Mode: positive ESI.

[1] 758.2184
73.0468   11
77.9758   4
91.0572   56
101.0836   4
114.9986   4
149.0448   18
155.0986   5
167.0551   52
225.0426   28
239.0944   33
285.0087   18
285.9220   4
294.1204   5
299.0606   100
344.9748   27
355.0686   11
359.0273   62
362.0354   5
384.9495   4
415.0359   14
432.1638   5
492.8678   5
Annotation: Likely siloxane background ion. Observed at 22.8 min.

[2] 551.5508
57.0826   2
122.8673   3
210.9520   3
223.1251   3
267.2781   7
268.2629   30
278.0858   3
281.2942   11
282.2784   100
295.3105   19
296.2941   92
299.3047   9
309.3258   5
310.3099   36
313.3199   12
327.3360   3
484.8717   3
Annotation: [M+H]+ of C35H70N2O2; a weak lead is N-[2-(hexadecanoylamino)ethyl]heptadecanamide, CCCCCCCCCCCCCCCCC(=O)NCCNC(=O)CCCCCCCCCCCCCCC or something close to it. Observed at 21.2 min.
Assigned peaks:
  310.3099 C20H40NO+
  309.3258 C20H41N2+
  299.3047 C18H39N2O+
  296.2941 C19H38NO+
  295.3105 C19H39N2+
  282.2784 C18H36NO+
  281.2942 C18H37N2+
  268.2629 C17H34NO+
Structure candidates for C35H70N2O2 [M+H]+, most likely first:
  N-[2-(hexadecanoylamino)ethyl]heptadecanamide, CCCCCCCCCCCCCCCCC(=O)NCCNC(=O)CCCCCCCCCCCCCCC 0.57
  N-[3-(hexadecanoylamino)propyl]hexadecanamide, CCCCCCCCCCCCCCCC(=O)NCCCNC(=O)CCCCCCCCCCCCCCC 0.08
  other 0.35

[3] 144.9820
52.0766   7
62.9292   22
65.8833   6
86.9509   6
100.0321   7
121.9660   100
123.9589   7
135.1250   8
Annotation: Likely inorganic or metal-containing ion. Observed at 21.8 min.

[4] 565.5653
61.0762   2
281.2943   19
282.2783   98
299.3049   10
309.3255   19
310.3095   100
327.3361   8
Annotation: [M+H]+ of C36H72N2O2; probably N-[2-(hexadecanoylamino)ethyl]octadecanamide, CCCCCCCCCCCCCCCCCC(=O)NCCNC(=O)CCCCCCCCCCCCCCC or a near isomer. Likely class: Fatty Acyls. Observed at 22.4 min.
Assigned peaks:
  327.3361 C20H43N2O+
  310.3095 C20H40NO+
  309.3255 C20H41N2+
  299.3049 C18H39N2O+
  282.2783 C18H36NO+
  281.2943 C18H37N2+
Structure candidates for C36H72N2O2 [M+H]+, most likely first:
  N-[2-(hexadecanoylamino)ethyl]octadecanamide, CCCCCCCCCCCCCCCCCC(=O)NCCNC(=O)CCCCCCCCCCCCCCC 0.73
  other 0.27

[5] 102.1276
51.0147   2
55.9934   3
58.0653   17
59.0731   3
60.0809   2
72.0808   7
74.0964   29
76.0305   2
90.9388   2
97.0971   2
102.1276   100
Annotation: C6H16N+; most likely C6H15N as [M+H]+. No structure assigned. Observed at 21.3 min.
Assigned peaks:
  102.1276 C6H16N+ precursor
  74.0964 C4H12N+ (loss of C2H4)
  72.0808 C4H10N+ (loss of C2H6)
  60.0809 C3H10N+ (loss of C3H6)
  58.0653 C3H8N+ (loss of C3H8)
Structure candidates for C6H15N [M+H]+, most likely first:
  Triethylamine, CCN(CC)CC 0.44
  other 0.56

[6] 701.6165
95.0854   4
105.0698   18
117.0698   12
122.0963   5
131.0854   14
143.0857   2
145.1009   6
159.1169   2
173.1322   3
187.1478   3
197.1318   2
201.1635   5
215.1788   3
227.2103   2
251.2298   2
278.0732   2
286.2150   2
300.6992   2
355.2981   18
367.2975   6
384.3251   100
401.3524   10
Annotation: Best ion formula, uncertain: C44H81N2O4+. Likely class: Fatty Acyls. Observed at 23.6 min.
Assigned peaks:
  401.3524 C26H45N2O+
  384.3251 C26H42NO+
  355.2981 C25H39O+
  201.1635 C15H21+
  145.1009 C11H13+
  131.0854 C10H11+
  122.0963 C8H12N+
  117.0698 C9H9+
  105.0698 C8H9+
Structure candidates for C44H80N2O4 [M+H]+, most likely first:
  CCCCCCC(O)CCCCCCCCCCC(=O)NCc1cccc(CNC(=O)CCCCCCCCCCC(O)CCCCCC)c1 0.53
  other 0.47

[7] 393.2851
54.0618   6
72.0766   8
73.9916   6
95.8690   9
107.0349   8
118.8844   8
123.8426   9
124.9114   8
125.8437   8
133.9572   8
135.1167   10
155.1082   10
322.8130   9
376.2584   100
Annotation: Best ion formula, uncertain: C21H37N4O3+. Another ion of the same compound would help confirm this. Observed at 23.8 min.
Assigned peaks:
  376.2584 C21H34N3O3+ (loss of NH3)
  135.1167 C10H15+
  107.0349 C4H3N4+

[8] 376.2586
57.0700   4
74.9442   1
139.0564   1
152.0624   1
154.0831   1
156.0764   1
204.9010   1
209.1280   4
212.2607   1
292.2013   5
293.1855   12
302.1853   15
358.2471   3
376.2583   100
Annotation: Likely CC(C)(C)C(=O)Nc1cc(NC(=O)C(C)(C)C)cc(NC(=O)C(C)(C)C)c1 (C21H33N3O3, [M+H]+). Observed at 22.6 min.
Assigned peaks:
  376.2583 C21H34N3O3+ precursor
  302.1853 C17H24N3O2+ (loss of C4H10O)
  293.1855 C16H25N2O3+ (loss of C5H9N)
  292.2013 C16H26N3O2+ (piece *Nc1cc(NC(=O)C(C)(C)C)cc(NC(=O)C(C)(C)C)c1)
  209.1280 C11H17N2O2+
  156.0764 C6H10N3O2+
  57.0700 C4H9+ (piece *C(C)(C)C)
Structure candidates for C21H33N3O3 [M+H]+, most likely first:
  CC(C)(C)C(=O)Nc1cc(NC(=O)C(C)(C)C)cc(NC(=O)C(C)(C)C)c1 0.75
  other 0.25

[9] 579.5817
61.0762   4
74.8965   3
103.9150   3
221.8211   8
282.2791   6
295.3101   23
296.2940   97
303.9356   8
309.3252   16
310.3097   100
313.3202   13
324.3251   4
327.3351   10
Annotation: [M+H]+ of C37H74N2O2; probably N-[2-(heptadecanoylamino)ethyl]octadecanamide, CCCCCCCCCCCCCCCCCC(=O)NCCNC(=O)CCCCCCCCCCCCCCCC or a near isomer. Observed at 23.5 min.
Assigned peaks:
  313.3202 C19H41N2O+
  310.3097 C20H40NO+
  309.3252 C20H41N2+
  296.2940 C19H38NO+
  295.3101 C19H39N2+
  282.2791 C18H36NO+
Structure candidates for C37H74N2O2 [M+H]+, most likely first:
  N-[2-(heptadecanoylamino)ethyl]octadecanamide, CCCCCCCCCCCCCCCCCC(=O)NCCNC(=O)CCCCCCCCCCCCCCCC 0.74
  other 0.26

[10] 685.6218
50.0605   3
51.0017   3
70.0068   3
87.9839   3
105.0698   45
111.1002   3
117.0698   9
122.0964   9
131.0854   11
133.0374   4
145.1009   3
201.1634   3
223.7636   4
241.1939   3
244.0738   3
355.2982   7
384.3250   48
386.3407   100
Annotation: Ranked ion formulas (unconfirmed): C44H81N2O3+ (score 0.39, explains 71%). Low-mass fragments fit 131.0854 C10H11+, 122.0964 C8H12N+, 117.0698 C9H9+, 105.0698 C8H9+. Observed at 21.3 min.

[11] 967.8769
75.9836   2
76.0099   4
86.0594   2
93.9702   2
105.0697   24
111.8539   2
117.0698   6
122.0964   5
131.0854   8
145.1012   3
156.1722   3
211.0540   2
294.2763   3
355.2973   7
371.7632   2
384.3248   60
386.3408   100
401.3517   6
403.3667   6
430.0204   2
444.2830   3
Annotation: Low-mass fragments fit 131.0854 C10H11+, 122.0964 C8H12N+, 117.0698 C9H9+, 105.0697 C8H9+. Observed at 21.4 min.

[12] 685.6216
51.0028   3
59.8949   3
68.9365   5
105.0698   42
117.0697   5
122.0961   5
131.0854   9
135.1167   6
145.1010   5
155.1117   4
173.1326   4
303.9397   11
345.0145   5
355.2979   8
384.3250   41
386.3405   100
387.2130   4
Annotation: Ranked ion formulas (unconfirmed): C44H81N2O3+ (score 0.33, explains 67%). Low-mass fragments fit 135.1167 C10H15+, 131.0854 C10H11+, 117.0697 C9H9+, 105.0698 C8H9+. Observed at 23.6 min.

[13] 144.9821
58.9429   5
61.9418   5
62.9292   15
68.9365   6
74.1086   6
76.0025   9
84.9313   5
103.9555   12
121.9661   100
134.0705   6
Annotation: Likely inorganic or metal-containing ion. Observed at 23.3 min.

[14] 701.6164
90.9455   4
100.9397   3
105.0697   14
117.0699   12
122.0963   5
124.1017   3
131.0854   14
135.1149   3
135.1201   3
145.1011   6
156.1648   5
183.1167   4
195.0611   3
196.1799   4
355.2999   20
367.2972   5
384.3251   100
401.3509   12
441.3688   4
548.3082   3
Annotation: Best ion formula, uncertain: C44H81N2O4+. Observed at 22.0 min.
Assigned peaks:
  384.3251 C26H42NO+
  355.2999 C25H39O+
  183.1167 C14H15+
  145.1011 C11H13+
  131.0854 C10H11+
  122.0963 C8H12N+
  117.0699 C9H9+
  105.0697 C8H9+
Structure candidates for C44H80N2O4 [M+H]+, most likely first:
  CCCCCCC(O)CCCCCCCCCCC(=O)NCc1cccc(CNC(=O)CCCCCCCCCCC(O)CCCCCC)c1 0.52
  other 0.48

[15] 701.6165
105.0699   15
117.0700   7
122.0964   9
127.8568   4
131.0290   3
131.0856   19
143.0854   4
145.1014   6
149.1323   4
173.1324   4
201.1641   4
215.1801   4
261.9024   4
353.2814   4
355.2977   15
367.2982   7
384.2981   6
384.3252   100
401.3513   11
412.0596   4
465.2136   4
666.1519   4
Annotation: Best ion formula, uncertain: C44H81N2O4+. Observed at 22.6 min.
Assigned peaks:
  401.3513 C26H45N2O+
  384.3252 C26H42NO+
  367.2982 C26H39O+
  201.1641 C15H21+
  149.1323 C11H17+
  145.1014 C11H13+
  131.0856 C10H11+
  122.0964 C8H12N+
  117.0700 C9H9+
  105.0699 C8H9+
Structure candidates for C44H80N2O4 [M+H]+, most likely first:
  CCCCCCC(O)CCCCCCCCCCC(=O)NCc1cccc(CNC(=O)CCCCCCCCCCC(O)CCCCCC)c1 0.52
  other 0.48

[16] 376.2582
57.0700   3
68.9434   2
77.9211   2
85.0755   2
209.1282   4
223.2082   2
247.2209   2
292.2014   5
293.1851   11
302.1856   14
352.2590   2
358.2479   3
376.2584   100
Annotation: Likely CC(C)(C)C(=O)Nc1cc(NC(=O)C(C)(C)C)cc(NC(=O)C(C)(C)C)c1 (C21H33N3O3, [M+H]+). Observed at 21.6 min.
Assigned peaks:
  376.2584 C21H34N3O3+ precursor
  358.2479 C21H32N3O2+ (loss of H2O)
  302.1856 C17H24N3O2+ (loss of C4H10O)
  293.1851 C16H25N2O3+ (loss of C5H9N)
  292.2014 C16H26N3O2+ (piece *Nc1cc(NC(=O)C(C)(C)C)cc(NC(=O)C(C)(C)C)c1)
  209.1282 C11H17N2O2+
  85.0755 C4H9N2+
  57.0700 C4H9+ (piece *C(C)(C)C)
Structure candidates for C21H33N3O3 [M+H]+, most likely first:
  CC(C)(C)C(=O)Nc1cc(NC(=O)C(C)(C)C)cc(NC(=O)C(C)(C)C)c1 0.74
  other 0.26

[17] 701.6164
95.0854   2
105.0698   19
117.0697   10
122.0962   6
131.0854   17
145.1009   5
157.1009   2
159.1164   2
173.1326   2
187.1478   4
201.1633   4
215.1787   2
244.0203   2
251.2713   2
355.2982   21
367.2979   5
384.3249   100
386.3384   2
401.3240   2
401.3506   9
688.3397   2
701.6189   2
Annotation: Best ion formula, uncertain: C44H81N2O4+. Likely class: Fatty Acyls. Observed at 21.4 min.
Assigned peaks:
  701.6189 C44H81N2O4+ precursor
  384.3249 C26H42NO+
  355.2982 C25H39O+
  187.1478 C14H19+
  145.1009 C11H13+
  131.0854 C10H11+
  122.0962 C8H12N+
  117.0697 C9H9+
  105.0698 C8H9+
Structure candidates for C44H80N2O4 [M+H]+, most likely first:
  CCCCCCC(O)CCCCCCCCCCC(=O)NCc1cccc(CNC(=O)CCCCCCCCCCC(O)CCCCCC)c1 0.53
  other 0.47

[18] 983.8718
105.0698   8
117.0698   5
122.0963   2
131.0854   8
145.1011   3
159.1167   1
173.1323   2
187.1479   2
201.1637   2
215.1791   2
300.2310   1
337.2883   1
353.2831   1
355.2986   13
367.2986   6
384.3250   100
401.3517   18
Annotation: Low-mass fragments fit 131.0854 C10H11+, 117.0698 C9H9+, 105.0698 C8H9+. Observed at 23.8 min.

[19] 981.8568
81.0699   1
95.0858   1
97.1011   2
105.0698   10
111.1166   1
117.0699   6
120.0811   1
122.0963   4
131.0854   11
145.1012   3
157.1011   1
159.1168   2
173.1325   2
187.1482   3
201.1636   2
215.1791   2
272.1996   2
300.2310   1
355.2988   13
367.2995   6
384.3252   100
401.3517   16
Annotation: Low-mass fragments fit 131.0854 C10H11+, 117.0699 C9H9+, 105.0698 C8H9+. Observed at 22.9 min.

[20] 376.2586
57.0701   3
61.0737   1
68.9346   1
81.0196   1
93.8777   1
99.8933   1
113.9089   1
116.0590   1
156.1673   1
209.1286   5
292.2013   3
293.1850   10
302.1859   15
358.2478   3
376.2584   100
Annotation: Likely CC(C)(C)C(=O)Nc1cc(NC(=O)C(C)(C)C)cc(NC(=O)C(C)(C)C)c1 (C21H33N3O3, [M+H]+). Observed at 20.9 min.
Assigned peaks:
  376.2584 C21H34N3O3+ precursor
  358.2478 C21H32N3O2+ (loss of H2O)
  302.1859 C17H24N3O2+ (loss of C4H10O)
  293.1850 C16H25N2O3+ (loss of C5H9N)
  292.2013 C16H26N3O2+ (piece *Nc1cc(NC(=O)C(C)(C)C)cc(NC(=O)C(C)(C)C)c1)
  209.1286 C11H17N2O2+
  57.0701 C4H9+ (piece *C(C)(C)C)
Structure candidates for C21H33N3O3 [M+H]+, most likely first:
  CC(C)(C)C(=O)Nc1cc(NC(=O)C(C)(C)C)cc(NC(=O)C(C)(C)C)c1 0.75
  other 0.25

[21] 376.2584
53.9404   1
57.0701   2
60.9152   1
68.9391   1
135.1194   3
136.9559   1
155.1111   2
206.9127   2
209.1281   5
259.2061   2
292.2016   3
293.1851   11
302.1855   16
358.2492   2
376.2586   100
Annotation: Likely CC(C)(C)C(=O)Nc1cc(NC(=O)C(C)(C)C)cc(NC(=O)C(C)(C)C)c1 (C21H33N3O3, [M+H]+). Observed at 23.8 min.
Assigned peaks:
  376.2586 C21H34N3O3+ precursor
  358.2492 C21H32N3O2+ (loss of H2O)
  302.1855 C17H24N3O2+ (loss of C4H10O)
  293.1851 C16H25N2O3+ (loss of C5H9N)
  292.2016 C16H26N3O2+ (piece *Nc1cc(NC(=O)C(C)(C)C)cc(NC(=O)C(C)(C)C)c1)
  259.2061 C18H27O+
  209.1281 C11H17N2O2+
  57.0701 C4H9+ (piece *C(C)(C)C)
Structure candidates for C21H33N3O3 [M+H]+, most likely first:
  CC(C)(C)C(=O)Nc1cc(NC(=O)C(C)(C)C)cc(NC(=O)C(C)(C)C)c1 0.74
  other 0.26

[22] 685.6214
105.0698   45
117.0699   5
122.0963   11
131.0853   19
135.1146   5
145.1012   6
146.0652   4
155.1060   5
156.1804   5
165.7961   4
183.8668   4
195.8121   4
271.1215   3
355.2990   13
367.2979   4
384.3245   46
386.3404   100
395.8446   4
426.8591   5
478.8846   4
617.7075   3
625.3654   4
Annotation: Best ion formula, uncertain: C44H81N2O3+. Observed at 22.6 min.
Assigned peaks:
  386.3404 C26H44NO+
  355.2990 C25H39O+
  155.1060 C9H15O2+
  145.1012 C11H13+
  131.0853 C10H11+
  122.0963 C8H12N+
  117.0699 C9H9+
  105.0698 C8H9+
Structure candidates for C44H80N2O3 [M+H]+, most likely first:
  CCCCCCCCCCCCCCCCCC(=O)NCc1cccc(CNC(=O)CCCCCCCCCCC(O)CCCCCC)c1 0.15
  CCCCCCCCCCCCCCCCCC(=O)NCc1ccc(CNC(=O)CCCCCCCCCCC(O)CCCCCC)cc1 (in silico) 0.04
  other 0.81

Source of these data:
Source: Bacteroides thetaiotaomicron
Method: positive mode, data-dependent MS2
Treatment: alkyne palmitic acid
Genotype: wild type
Strain: VPI-5482
Dataset: Labeled B. thetaiotaomicron sphingolipids and host systems
